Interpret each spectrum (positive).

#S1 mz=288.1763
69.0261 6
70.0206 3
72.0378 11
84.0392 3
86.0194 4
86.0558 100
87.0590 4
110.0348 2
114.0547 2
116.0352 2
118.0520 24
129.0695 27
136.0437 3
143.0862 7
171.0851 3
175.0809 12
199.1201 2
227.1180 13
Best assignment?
Small ions: 143.0862 C11H11+, 129.0695 C10H9+. Eluted at 1.8 min.

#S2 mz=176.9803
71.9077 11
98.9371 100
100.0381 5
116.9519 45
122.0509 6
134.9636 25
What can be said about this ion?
Likely inorganic or metal-containing ion. Confidence 0.80. Eluted at 2.0 min.

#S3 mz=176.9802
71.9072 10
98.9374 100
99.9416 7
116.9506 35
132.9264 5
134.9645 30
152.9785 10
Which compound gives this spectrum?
Likely inorganic or metal-containing ion. Confidence 0.80. Eluted at 2.0 min.

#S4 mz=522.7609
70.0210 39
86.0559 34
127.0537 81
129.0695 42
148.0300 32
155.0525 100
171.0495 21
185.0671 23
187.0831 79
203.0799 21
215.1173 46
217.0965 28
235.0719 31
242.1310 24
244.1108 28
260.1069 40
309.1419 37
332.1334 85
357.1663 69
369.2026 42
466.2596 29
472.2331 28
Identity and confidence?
Small ions: 129.0695 C10H9+, 127.0537 C10H7+. Eluted at 2.2 min.

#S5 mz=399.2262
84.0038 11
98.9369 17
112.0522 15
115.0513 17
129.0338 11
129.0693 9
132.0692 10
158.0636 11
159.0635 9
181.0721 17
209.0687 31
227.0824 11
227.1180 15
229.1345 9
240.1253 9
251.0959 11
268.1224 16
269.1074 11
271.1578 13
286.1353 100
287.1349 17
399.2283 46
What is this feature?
Small ions: 129.0693 C10H9+. Eluted at 1.7 min.

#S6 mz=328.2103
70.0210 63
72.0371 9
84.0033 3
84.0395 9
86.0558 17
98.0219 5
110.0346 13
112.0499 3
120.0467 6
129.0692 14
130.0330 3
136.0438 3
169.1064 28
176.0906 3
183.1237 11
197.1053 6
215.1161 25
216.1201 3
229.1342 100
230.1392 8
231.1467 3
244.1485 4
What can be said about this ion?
Small ions: 129.0692 C10H9+, 110.0346 C4H4N3O+. Eluted at 2.5 min.

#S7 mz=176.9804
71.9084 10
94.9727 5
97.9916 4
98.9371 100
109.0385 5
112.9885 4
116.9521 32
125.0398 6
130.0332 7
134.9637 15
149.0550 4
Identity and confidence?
Likely inorganic or metal-containing ion. Confidence 0.80. Eluted at 2.1 min.

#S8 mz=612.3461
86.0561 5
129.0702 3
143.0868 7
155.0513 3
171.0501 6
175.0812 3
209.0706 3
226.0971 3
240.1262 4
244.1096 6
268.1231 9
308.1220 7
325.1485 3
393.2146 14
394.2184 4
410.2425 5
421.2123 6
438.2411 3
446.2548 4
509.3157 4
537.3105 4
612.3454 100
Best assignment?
Precursor loses C2H5NO2 to 537.3105. Small ions: 129.0702 C10H9+. Eluted at 2.5 min.

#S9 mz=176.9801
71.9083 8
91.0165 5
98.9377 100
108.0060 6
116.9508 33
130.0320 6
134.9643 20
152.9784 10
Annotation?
Likely inorganic or metal-containing ion. Confidence 0.80. Eluted at 1.9 min.

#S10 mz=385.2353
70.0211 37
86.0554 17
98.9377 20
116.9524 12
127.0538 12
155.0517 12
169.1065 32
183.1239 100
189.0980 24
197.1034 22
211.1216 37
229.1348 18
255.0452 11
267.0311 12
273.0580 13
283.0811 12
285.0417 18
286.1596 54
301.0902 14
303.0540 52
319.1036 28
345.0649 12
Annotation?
Small ions: 127.0538 C10H7+. Eluted at 2.1 min.

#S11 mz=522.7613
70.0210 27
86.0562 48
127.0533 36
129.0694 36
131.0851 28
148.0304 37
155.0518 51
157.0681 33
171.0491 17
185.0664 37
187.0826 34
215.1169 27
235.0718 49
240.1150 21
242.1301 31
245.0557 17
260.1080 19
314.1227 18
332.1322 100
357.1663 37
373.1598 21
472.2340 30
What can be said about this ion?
Small ions: 131.0851 C10H11+, 129.0694 C10H9+. Eluted at 2.1 min.

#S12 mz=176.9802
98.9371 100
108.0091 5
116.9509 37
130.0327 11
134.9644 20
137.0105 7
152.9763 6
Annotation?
Likely inorganic or metal-containing ion. Confidence 0.80. Eluted at 2.1 min.

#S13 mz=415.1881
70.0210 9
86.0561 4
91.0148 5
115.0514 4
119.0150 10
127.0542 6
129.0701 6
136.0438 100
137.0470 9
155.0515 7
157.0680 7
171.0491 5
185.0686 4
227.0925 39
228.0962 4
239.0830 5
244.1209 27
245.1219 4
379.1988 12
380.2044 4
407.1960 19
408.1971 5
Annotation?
Small ions: 129.0701 C10H9+, 127.0542 C10H7+. Eluted at 2.2 min.

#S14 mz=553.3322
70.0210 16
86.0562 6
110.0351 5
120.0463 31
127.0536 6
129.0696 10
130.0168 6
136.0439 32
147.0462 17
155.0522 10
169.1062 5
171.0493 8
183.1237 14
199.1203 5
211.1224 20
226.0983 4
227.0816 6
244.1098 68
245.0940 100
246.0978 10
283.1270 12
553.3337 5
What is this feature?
Small ions: 129.0696 C10H9+, 127.0536 C10H7+. Eluted at 2.6 min.

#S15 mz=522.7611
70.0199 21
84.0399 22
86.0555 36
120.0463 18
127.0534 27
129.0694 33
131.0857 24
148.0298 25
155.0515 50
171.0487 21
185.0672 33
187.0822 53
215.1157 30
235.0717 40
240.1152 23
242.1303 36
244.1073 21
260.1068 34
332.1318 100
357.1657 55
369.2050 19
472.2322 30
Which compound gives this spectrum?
Small ions: 131.0857 C10H11+, 129.0694 C10H9+. Eluted at 2.1 min.

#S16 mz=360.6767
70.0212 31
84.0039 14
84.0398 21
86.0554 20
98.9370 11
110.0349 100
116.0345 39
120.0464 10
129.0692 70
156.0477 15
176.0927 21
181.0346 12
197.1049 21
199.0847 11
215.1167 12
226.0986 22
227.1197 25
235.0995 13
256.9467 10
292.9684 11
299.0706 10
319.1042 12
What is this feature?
Small ions: 129.0692 C10H9+, 116.0345 C4H6NO3+, 110.0349 C4H4N3O+. Eluted at 1.8 min.

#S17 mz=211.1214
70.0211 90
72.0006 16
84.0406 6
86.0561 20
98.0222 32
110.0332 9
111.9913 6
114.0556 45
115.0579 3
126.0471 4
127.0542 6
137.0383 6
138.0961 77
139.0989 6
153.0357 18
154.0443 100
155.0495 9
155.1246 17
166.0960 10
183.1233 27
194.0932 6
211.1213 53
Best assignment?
Small ions: 127.0542 C10H7+, 114.0556 C5H8NO2+. Eluted at 2.6 min.

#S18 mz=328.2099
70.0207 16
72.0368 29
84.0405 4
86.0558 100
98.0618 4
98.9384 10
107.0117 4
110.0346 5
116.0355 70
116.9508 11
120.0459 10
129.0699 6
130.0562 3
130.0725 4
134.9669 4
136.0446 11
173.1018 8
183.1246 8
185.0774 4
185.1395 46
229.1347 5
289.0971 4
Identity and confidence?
Small ions: 129.0699 C10H9+, 110.0346 C4H4N3O+. Eluted at 2.0 min.

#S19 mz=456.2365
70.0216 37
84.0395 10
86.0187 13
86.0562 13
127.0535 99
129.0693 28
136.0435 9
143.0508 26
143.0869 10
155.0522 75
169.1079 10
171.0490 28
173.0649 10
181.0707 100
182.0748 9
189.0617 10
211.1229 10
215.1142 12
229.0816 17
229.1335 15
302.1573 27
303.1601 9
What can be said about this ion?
Small ions: 169.1079 C7H13N4O+, 129.0693 C10H9+, 127.0535 C10H7+. Eluted at 2.2 min.

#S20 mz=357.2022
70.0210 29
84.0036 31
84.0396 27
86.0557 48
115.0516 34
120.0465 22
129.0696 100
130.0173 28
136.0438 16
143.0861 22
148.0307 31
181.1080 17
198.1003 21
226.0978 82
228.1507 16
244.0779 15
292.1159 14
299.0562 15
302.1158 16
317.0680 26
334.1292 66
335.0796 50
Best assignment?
Small ions: 143.0861 C11H11+, 129.0696 C10H9+. Eluted at 2.5 min.

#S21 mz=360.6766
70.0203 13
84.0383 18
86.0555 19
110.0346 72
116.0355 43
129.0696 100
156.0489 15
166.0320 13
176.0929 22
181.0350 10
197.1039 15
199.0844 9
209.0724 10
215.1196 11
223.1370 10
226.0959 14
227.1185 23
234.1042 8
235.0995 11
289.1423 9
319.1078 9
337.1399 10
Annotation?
Small ions: 129.0696 C10H9+, 110.0346 C4H4N3O+. Eluted at 1.7 min.

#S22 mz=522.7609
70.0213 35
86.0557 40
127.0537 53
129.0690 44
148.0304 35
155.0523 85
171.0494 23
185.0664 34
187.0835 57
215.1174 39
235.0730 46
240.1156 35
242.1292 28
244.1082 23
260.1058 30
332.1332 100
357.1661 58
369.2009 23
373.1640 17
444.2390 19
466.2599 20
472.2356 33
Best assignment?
Small ions: 127.0537 C10H7+. Eluted at 2.2 min.

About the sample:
Sample origin: Paenibacillus
Instrument: impact HD
Preparation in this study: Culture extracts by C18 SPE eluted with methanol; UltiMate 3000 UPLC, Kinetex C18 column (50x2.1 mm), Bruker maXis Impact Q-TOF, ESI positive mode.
Medium: BHI
Time: 96 h
Material: bacterial culture extract
Dataset: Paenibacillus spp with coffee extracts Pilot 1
